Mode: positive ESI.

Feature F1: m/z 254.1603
195.1117 ... 100 C10H15N2O2+ loss of CH5N3 / 167.1169 ... 26 C9H15N2O+ loss of C2H5N3O / 125.0698 ... 16 C6H9N2O+ / 196.1149 ... 13 /
254.1599 ... 8 precursor / 98.0592 ... 6 C5H8NO+ / 194.1280 ... 6 C10H16N3O+ loss of CH4N2O
Interpretation: Tentatively Verpacamide A, NC(N)=NCCCC1NC(=O)C2CCCN2C1=O or a related isomer (C11H19N5O2, [M+H]+). It comes off at 0.5 min.
Ranked candidates for C11H19N5O2 [M+H]+: Verpacamide A, NC(N)=NCCCC1NC(=O)C2CCCN2C1=O: 68%; none of these: 32%

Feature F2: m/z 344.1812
116.0695 ... 100 C5H10NO2+ / 201.1233 ... 89 C9H17N2O3+ / 227.1026 ... 78 C13H13N3O+• / 102.0548 ... 24 C4H8NO2+ /
229.1177 ... 17 C10H17N2O4+ / 181.0961 ... 16 C9H13N2O2+ / 84.0436 ... 10 C4H6NO+ / 228.1047 ... 10 /
117.0727 ... 9 / 209.0919 ... 8 C10H13N2O3+ / 202.1258 ... 8 / 183.1112 ... 5 C9H15N2O2+ /
156.1007 ... 5 C8H14NO2+
Interpretation: Tentatively Glu-Val-Pro, CC(C)C(NC(=O)C(N)CCC(=O)O)C(=O)N1CCCC1C(=O)O or a related isomer (C15H25N3O6, [M+H]+). It comes off at 0.6 min.
Ranked candidates for C15H25N3O6 [M+H]+: Glu-Val-Pro, CC(C)C(NC(=O)C(N)CCC(=O)O)C(=O)N1CCCC1C(=O)O: 56%; none of these: 44%

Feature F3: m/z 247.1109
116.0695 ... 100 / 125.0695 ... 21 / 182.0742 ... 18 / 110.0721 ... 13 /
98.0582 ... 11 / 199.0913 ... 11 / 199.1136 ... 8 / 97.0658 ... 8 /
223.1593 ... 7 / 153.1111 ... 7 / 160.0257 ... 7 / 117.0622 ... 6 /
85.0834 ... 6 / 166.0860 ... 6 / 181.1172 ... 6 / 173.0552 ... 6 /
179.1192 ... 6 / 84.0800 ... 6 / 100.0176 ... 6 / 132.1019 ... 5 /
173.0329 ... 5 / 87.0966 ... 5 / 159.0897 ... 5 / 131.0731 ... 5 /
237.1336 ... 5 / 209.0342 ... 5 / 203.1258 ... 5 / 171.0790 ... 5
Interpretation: Low-mass fragments fit 132.1019 C6H14NO2+, 116.0695 C5H10NO2+, 84.0800 C5H10N+. Tentative formulas, best first: C10H19N2O3S+ 0.08. It comes off at 0.9 min.

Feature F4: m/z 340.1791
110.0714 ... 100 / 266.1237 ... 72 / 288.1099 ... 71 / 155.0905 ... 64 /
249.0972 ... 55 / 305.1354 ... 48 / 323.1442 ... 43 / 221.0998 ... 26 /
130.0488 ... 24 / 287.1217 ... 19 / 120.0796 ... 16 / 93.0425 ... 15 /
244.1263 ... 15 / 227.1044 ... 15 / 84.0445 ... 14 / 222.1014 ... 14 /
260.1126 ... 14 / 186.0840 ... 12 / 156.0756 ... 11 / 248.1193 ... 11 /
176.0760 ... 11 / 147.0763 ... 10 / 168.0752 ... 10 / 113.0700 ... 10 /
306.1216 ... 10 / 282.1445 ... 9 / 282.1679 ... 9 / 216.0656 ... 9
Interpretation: Likely metal adduct ion. It comes off at 1.2 min.

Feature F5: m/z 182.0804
119.0482 ... 100 C8H7O+ loss of CH5NO2 / 91.0540 ... 86 C7H7+ benzyl/tropylium / 123.0432 ... 53 C7H7O2+ loss of C2H5NO / 136.0733 ... 43 /
107.0486 ... 37 C7H7O+ hydroxybenzyl / 95.0506 ... 36 / 110.0694 ... 34 / 118.0644 ... 13 C8H8N+ loss of CH2O2 + H2O /
120.0520 ... 12 / 93.0467 ... 10 / 103.0516 ... 6 / 109.0626 ... 5 /
77.0418 ... 5 / 147.0441 ... 5 C9H7O2+ loss of H2O + NH3 / 124.0514 ... 5 / 108.0536 ... 5 /
118.0422 ... 5 / 92.0729 ... 4
Interpretation: [M+H]+ of C9H11NO3, probably Tyrosine, NC(Cc1ccc(O)cc1)C(=O)O. This scan alone may not settle the call. It comes off at 0.4 min.
Ranked candidates for C9H11NO3 [M+H]+: Tyrosine, NC(Cc1ccc(O)cc1)C(=O)O: 85%; none of these: 15%

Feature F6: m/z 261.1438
86.0955 ... 100 C5H12N+ / 132.1015 ... 90 C6H14NO2+ / 148.0594 ... 23 C5H10NO4+ / 130.0472 ... 17 /
84.0423 ... 10 / 110.0328 ... 7 / 244.1635 ... 6 / 130.0833 ... 6 /
133.1039 ... 5 / 128.0433 ... 4 / 87.0968 ... 4
Interpretation: C11H21N2O5+; most likely C11H20N2O5 as [M+H]+. No structure assigned. Likely class: Carboxylic acids and derivatives. This scan alone may not settle the call. It comes off at 0.4 min.
Ranked candidates for C11H20N2O5 [M+H]+: 2-[[(4S)-4-amino-4-carboxybutanoyl]amino]hexanoic acid, CCCCC(NC(=O)CCC(N)C(=O)O)C(=O)O: 5%; gamma-Glutamylleucine, CC(C)CC(NC(=O)CCC(N)C(=O)O)C(=O)O: 3%; gamma-Glu-Ile, CCC(C)C(NC(=O)CCC(N)C(=O)O)C(=O)O: 3%; Glu-Leu, CC(C)CC(NC(=O)C(N)CCC(=O)O)C(=O)O: 3%; none of these: 86%

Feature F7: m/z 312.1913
213.1238 ... 100 C13H15N3+• / 116.0686 ... 17 / 169.1321 ... 11 C9H17N2O+ / 215.1383 ... 10 C10H19N2O3+ loss of C5H7NO /
214.1255 ... 10 / 105.0000 ... 4 / 117.0771 ... 4
Interpretation: Tentatively Val-pro-pro, CC(C)C(N)C(=O)N1CCCC1C(=O)N1CCCC1C(=O)O or a related isomer (C15H25N3O4, [M+H]+). This scan alone may not settle the call. It comes off at 1.2 min.
Ranked candidates for C15H25N3O4 [M+H]+: Val-pro-pro, CC(C)C(N)C(=O)N1CCCC1C(=O)N1CCCC1C(=O)O: 68%; none of these: 32%

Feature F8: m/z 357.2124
244.1275 ... 100 C10H18N3O4+ / 147.0746 ... 48 C5H11N2O3+ / 130.0482 ... 25 C5H8NO3+ / 129.1012 ... 17 C6H13N2O+ /
227.1010 ... 15 C10H15N2O4+ / 245.1328 ... 10 / 183.1479 ... 5 C10H19N2O+ / 240.1369 ... 4 /
357.2146 ... 4 precursor / 211.1466 ... 4
Interpretation: Tentatively Ile-Pro-Gln, CCC(C)C(N)C(=O)N1CCCC1C(=O)NC(CCC(N)=O)C(=O)O or a related isomer (C16H28N4O5, [M+H]+). It comes off at 0.7 min.
Ranked candidates for C16H28N4O5 [M+H]+: Ile-Pro-Gln, CCC(C)C(N)C(=O)N1CCCC1C(=O)NC(CCC(N)=O)C(=O)O: 38%; Leu-Pro-Gln, CC(C)CC(N)C(=O)N1CCCC1C(=O)NC(CCC(N)=O)C(=O)O: 20%; none of these: 42%

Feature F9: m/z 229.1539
181.0956 ... 100 C9H13N2O2+ loss of C2H8O / 229.1519 ... 38 precursor / 125.0688 ... 33 / 84.0448 ... 24 C4H6NO+ /
182.0981 ... 16 / 86.0967 ... 11 C5H12N+ / 114.0876 ... 10 / 183.1470 ... 10 C10H19N2O+ loss of CH2O2 /
132.0983 ... 9 / 110.0728 ... 9 / 120.0780 ... 9 / 87.1014 ... 8 /
209.0889 ... 7 / 126.0700 ... 7 / 98.0574 ... 7 / 153.1054 ... 6 /
116.0662 ... 6 / 85.0466 ... 6 / 70.0783 ... 5 / 127.0487 ... 4 C5H7N2O2+ /
152.0712 ... 4 / 147.0796 ... 4 C10H11O+ loss of CH10N2O2
Interpretation: C11H21N2O3+; most likely C11H20N2O3 as [M+H]+. No structure assigned. This scan alone may not settle the call. It comes off at 0.7 min.

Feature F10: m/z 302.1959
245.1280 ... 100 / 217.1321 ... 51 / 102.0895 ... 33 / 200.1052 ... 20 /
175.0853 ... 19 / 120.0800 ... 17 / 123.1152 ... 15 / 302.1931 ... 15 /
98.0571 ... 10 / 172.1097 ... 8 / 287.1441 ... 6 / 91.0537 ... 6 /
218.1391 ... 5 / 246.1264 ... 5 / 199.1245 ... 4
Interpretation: Composition C15H28NO5+; not identified further. This scan alone may not settle the call. It comes off at 1.0 min.

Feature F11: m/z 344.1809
116.0698 ... 100 C5H10NO2+ / 227.1007 ... 82 C10H15N2O4+ / 201.1212 ... 55 C9H17N2O3+ / 181.0949 ... 29 /
102.0541 ... 20 C4H8NO2+ / 84.0430 ... 15 C4H6NO+ / 202.1280 ... 15 / 229.1161 ... 14 C10H17N2O4+ /
230.1138 ... 14 / 209.0916 ... 12 C10H13N2O3+ / 213.0882 ... 12 C12H11N3O+• / 244.1291 ... 11 /
156.1021 ... 8 / 133.0600 ... 7 C4H9N2O3+ / 130.0494 ... 7 C5H8NO3+ / 123.0760 ... 6 C3H11N2O3+ /
110.0712 ... 6 C5H8N3+ / 117.0739 ... 6 / 185.0910 ... 4 C8H13N2O3+ / 212.1255 ... 4 /
147.0695 ... 4 / 134.0693 ... 4 / 184.1149 ... 4 / 228.1086 ... 4
Interpretation: Tentatively Glu-Val-Pro, CC(C)C(NC(=O)C(N)CCC(=O)O)C(=O)N1CCCC1C(=O)O or a related isomer (C15H25N3O6, [M+H]+). It comes off at 0.7 min.
Ranked candidates for C15H25N3O6 [M+H]+: Glu-Val-Pro, CC(C)C(NC(=O)C(N)CCC(=O)O)C(=O)N1CCCC1C(=O)O: 53%; none of these: 47%

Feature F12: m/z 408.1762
245.1122 ... 100 C10H17N2O5+ / 136.0736 ... 41 / 233.1289 ... 11 / 246.1151 ... 9 /
148.0617 ... 6 / 119.0473 ... 4 / 110.0716 ... 4
Interpretation: Likely Tyr-Pro-Glu, NC(Cc1ccc(O)cc1)C(=O)N1CCCC1C(=O)NC(CCC(=O)O)C(=O)O or a close isomer (C19H25N3O7, [M+H]+). Likely class: Polypeptides. It comes off at 1.0 min.
Ranked candidates for C19H25N3O7 [M+H]+: Tyr-Pro-Glu, NC(Cc1ccc(O)cc1)C(=O)N1CCCC1C(=O)NC(CCC(=O)O)C(=O)O: 76%; none of these: 24%

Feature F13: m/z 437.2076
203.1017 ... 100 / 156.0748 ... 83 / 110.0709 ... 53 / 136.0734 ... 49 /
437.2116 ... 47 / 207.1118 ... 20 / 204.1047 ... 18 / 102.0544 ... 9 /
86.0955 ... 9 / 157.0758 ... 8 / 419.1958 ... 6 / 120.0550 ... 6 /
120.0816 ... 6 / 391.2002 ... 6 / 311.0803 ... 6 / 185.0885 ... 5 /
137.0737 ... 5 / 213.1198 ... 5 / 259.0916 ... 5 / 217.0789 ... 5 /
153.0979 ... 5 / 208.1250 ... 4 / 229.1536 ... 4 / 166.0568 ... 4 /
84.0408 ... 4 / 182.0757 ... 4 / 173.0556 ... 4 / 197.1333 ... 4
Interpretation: Low-mass fragments fit 102.0544 C4H8NO2+, 86.0955 C5H12N+. It comes off at 0.8 min.

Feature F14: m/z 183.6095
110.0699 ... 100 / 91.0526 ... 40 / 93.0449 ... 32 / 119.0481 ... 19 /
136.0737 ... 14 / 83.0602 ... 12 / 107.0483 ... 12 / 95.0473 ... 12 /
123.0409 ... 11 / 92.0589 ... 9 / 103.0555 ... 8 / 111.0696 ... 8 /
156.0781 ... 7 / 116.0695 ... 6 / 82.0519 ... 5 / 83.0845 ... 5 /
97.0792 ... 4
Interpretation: Unknown. It comes off at 0.5 min.

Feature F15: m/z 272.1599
215.1374 ... 100 C10H19N2O3+ loss of C2H3NO / 127.0844 ... 98 / 155.0811 ... 12 C7H11N2O2+ / 216.1405 ... 11 /
209.1248 ... 8 / 128.0891 ... 7 / 110.0704 ... 5 C5H8N3+ / 140.0695 ... 4 C7H10NO2+ /
138.0524 ... 4 / 120.0790 ... 4
Interpretation: Tentatively Gly-Pro-Val, CC(C)C(NC(=O)C1CCCN1C(=O)CN)C(=O)O or a related isomer (C12H21N3O4, [M+H]+). This scan alone may not settle the call. It comes off at 0.5 min.
Ranked candidates for C12H21N3O4 [M+H]+: Gly-Pro-Val, CC(C)C(NC(=O)C1CCCN1C(=O)CN)C(=O)O: 58%; none of these: 42%

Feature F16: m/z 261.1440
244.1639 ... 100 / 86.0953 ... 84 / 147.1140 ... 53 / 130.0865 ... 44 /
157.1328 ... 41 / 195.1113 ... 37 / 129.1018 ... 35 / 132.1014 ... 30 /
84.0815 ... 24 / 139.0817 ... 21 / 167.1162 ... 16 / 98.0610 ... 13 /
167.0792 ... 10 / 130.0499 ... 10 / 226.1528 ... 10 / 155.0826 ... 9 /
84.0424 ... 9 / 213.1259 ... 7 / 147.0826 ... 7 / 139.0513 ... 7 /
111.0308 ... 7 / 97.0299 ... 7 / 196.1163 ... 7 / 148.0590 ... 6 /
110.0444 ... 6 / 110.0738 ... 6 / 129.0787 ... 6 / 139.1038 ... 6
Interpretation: Composition C11H21N2O5+; not identified further. This scan alone may not settle the call. It comes off at 0.4 min.

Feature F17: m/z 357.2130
244.1274 ... 100 C10H18N3O4+ / 147.0747 ... 52 C5H11N2O3+ / 130.0482 ... 27 C5H8NO3+ / 245.1322 ... 12 /
227.1003 ... 10 C10H15N2O4+ / 211.1097 ... 8 / 129.1002 ... 8 / 211.1423 ... 5 C11H19N2O2+ /
183.1477 ... 4 C10H19N2O+ / 181.0962 ... 4 C9H13N2O2+
Interpretation: Tentatively Ile-Pro-Gln, CCC(C)C(N)C(=O)N1CCCC1C(=O)NC(CCC(N)=O)C(=O)O or a related isomer (C16H28N4O5, [M+H]+). It comes off at 0.8 min.
Ranked candidates for C16H28N4O5 [M+H]+: Ile-Pro-Gln, CCC(C)C(N)C(=O)N1CCCC1C(=O)NC(CCC(N)=O)C(=O)O: 38%; Leu-Pro-Gln, CC(C)CC(N)C(=O)N1CCCC1C(=O)NC(CCC(N)=O)C(=O)O: 20%; none of these: 42%

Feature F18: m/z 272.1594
215.1375 ... 100 C10H19N2O3+ loss of C2H3NO / 127.0854 ... 76 C6H11N2O+ / 155.0794 ... 15 / 128.0884 ... 11 /
216.1425 ... 11 / 169.1332 ... 11 C9H17N2O+ / 209.1282 ... 7 C11H17N2O2+ loss of CH5NO2 / 129.1021 ... 7 C6H13N2O+ /
91.0559 ... 6 / 154.0822 ... 5 C3H12N3O4+ / 255.1325 ... 5 C12H19N2O4+ loss of NH3 / 228.1419 ... 5 /
153.1389 ... 5 / 109.0751 ... 4 C6H9N2+
Interpretation: Tentatively Gly-Pro-Val, CC(C)C(NC(=O)C1CCCN1C(=O)CN)C(=O)O or a related isomer (C12H21N3O4, [M+H]+). It comes off at 0.5 min.
Ranked candidates for C12H21N3O4 [M+H]+: Gly-Pro-Val, CC(C)C(NC(=O)C1CCCN1C(=O)CN)C(=O)O: 63%; none of these: 37%

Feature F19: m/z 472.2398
208.1076 ... 100 C10H14N3O2+ / 181.0962 ... 75 C9H13N2O2+ / 454.2280 ... 69 C20H32N5O7+ loss of H2O / 229.1179 ... 56 C10H17N2O4+ /
180.1120 ... 55 C9H14N3O+ / 209.0915 ... 46 C10H13N2O3+ / 183.1112 ... 43 C9H15N2O2+ / 355.1603 ... 32 /
338.1341 ... 22 / 102.0539 ... 19 C4H8NO2+ / 344.1801 ... 18 C15H26N3O6+ / 455.2331 ... 16 /
199.1072 ... 14 C9H15N2O3+ / 227.1013 ... 10 C10H15N2O4+ / 118.0851 ... 10 C5H12NO2+ / 230.1193 ... 7 /
337.1528 ... 7 / 356.1627 ... 6 / 210.0954 ... 6 / 247.1263 ... 6 C10H19N2O5+ /
83.0587 ... 5 / 211.1072 ... 5 C10H15N2O3+ / 198.1223 ... 4 C9H16N3O2+
Interpretation: C20H34N5O8+; most likely C20H33N5O8 as [M+H]+. No structure assigned. It comes off at 1.1 min.
Ranked candidates for C20H33N5O8 [M+H]+: CC(C)C(NC(=O)C(CCC(=O)O)NC(=O)C1CCCN1C(=O)C(N)CCC(N)=O)C(=O)O (in silico): 13%; CC(C)C(NC(=O)C(CCC(=O)O)NC(=O)C(CCC(N)=O)NC(=O)C1CCCN1)C(=O)O (in silico): 3%; none of these: 84%

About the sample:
Organism or sample type: Staphylococcus aureus
Acquired on: impact
Medium: RPMI + 10% LB
Method: positive polarity, MS2
Strain: LAC
Time: 3.0 h
Title: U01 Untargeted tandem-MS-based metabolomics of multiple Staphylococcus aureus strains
